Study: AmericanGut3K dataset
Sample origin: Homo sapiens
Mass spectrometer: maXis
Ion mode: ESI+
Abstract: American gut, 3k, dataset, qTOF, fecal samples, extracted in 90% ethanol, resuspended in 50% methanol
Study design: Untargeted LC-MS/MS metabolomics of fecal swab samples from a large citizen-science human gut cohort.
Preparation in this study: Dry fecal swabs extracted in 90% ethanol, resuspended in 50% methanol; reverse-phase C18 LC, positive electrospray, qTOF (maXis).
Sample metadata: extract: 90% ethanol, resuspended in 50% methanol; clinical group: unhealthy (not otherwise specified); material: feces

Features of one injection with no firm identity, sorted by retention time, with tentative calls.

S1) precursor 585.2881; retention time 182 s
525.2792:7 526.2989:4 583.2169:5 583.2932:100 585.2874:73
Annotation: Ion formula probably C24H50KO13+. A better scan would help confirm this. Much of the strong signal is not assigned to this ion.

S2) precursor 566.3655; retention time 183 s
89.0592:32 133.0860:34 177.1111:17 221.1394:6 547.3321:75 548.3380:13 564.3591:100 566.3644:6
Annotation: Fragments with one fitting formula: 133.0860 C6H13O3+, 89.0592 C4H9O2+.

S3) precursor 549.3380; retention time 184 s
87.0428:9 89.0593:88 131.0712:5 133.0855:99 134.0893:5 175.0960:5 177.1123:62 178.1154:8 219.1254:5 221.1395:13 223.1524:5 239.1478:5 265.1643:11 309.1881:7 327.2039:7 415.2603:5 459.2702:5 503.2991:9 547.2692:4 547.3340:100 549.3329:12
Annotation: Fragments with one fitting formula: 89.0593 C4H9O2+, 87.0428 C4H7O2+.

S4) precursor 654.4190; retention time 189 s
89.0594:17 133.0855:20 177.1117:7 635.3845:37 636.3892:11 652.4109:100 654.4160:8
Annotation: Tentatively HO-PEG14-OH, OCCOCCOCCOCCOCCOCCOCCOCCOCCOCCOCCOCCOCCOCCO (C28H58O15, [M+NH4]+). What was isolated is the M+2 isotope of that ion.

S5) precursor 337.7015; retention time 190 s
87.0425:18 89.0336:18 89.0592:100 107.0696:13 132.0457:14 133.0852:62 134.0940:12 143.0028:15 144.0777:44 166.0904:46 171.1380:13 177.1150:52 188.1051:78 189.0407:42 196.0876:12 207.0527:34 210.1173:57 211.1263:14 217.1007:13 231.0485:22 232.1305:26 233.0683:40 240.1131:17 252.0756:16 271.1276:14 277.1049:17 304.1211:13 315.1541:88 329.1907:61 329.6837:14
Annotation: Fragments with one fitting formula: 107.0696 C4H11O3+, 89.0592 C4H9O2+.

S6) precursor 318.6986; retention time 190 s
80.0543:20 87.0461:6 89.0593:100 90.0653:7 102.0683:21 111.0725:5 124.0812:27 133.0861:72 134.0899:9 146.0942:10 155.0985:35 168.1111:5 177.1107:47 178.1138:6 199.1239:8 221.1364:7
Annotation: Fragments with one fitting formula: 89.0593 C4H9O2+.

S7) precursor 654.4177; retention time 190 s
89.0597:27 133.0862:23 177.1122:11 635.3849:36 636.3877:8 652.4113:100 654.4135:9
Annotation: [M+NH4]+ of C28H58O15, probably HO-PEG14-OH, OCCOCCOCCOCCOCCOCCOCCOCCOCCOCCOCCOCCOCCOCCO. What was isolated is the M+2 isotope of that ion.

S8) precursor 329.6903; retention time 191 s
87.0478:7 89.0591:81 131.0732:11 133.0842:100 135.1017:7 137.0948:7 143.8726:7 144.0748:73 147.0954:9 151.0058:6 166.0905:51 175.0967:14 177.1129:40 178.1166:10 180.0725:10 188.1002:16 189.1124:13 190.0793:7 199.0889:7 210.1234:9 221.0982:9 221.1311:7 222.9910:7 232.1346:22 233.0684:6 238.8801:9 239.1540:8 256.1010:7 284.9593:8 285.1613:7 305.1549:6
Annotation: Fragments with one fitting formula: 89.0591 C4H9O2+.

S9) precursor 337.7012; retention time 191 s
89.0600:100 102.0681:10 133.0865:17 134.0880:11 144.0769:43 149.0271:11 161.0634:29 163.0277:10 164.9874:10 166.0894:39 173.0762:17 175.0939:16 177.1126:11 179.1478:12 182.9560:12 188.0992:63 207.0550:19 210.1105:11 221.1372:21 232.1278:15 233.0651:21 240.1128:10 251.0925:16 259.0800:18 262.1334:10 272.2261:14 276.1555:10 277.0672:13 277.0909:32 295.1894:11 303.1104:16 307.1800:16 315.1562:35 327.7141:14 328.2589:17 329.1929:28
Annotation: Fragments with one fitting formula: 133.0865 C6H13O3+, 89.0600 C4H9O2+.

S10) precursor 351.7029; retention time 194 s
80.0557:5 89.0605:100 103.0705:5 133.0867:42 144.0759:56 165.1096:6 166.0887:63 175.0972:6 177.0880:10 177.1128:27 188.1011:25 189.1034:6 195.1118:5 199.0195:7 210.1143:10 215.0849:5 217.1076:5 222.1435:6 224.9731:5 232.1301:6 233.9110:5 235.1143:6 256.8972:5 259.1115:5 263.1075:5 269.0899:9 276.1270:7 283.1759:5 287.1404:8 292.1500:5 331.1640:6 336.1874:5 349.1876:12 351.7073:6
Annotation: Fragments with one fitting formula: 144.0759 C5H10N3O2+, 89.0605 C4H9O2+.

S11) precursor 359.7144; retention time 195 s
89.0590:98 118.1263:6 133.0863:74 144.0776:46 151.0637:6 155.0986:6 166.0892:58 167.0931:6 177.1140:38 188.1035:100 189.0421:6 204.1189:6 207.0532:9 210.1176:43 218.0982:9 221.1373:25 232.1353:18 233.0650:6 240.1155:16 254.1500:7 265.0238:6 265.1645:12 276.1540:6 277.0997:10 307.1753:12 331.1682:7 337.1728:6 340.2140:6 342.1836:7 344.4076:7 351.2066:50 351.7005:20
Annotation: Fragments with one fitting formula: 133.0863 C6H13O3+, 89.0590 C4H9O2+.

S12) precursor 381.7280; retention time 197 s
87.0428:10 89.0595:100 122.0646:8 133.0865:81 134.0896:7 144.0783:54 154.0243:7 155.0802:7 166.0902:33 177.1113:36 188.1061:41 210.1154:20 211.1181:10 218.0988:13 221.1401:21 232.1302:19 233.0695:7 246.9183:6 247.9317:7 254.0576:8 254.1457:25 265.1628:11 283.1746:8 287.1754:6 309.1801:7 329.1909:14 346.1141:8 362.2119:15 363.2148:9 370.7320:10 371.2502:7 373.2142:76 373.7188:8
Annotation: Fragments with one fitting formula: 133.0865 C6H13O3+, 89.0595 C4H9O2+.

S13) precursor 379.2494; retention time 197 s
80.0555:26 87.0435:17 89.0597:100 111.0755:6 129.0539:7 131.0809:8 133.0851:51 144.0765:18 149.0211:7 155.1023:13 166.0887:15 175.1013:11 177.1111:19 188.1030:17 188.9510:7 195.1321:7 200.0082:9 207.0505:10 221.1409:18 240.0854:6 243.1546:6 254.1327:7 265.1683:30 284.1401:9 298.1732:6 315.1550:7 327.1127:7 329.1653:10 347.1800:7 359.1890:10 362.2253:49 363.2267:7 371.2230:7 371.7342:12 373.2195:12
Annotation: Ion formula probably C22H35O5+. A better scan would help confirm this.

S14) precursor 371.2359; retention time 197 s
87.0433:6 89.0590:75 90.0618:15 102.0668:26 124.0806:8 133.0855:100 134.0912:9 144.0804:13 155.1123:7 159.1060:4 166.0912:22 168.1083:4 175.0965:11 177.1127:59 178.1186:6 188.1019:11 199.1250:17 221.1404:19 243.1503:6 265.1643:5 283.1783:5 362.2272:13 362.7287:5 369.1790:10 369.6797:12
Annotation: Fragments with one fitting formula: 144.0804 C10H10N+, 89.0590 C4H9O2+, 87.0433 C4H7O2+.

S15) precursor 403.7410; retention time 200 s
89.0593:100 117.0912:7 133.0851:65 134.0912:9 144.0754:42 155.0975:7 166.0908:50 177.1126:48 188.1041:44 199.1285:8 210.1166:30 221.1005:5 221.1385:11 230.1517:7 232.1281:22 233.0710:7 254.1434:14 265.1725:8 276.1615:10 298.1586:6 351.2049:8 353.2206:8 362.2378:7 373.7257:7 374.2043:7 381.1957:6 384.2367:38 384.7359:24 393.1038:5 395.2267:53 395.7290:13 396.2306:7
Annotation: Fragments with one fitting formula: 144.0754 C5H10N3O2+, 117.0912 C6H13O2+, 89.0593 C4H9O2+.
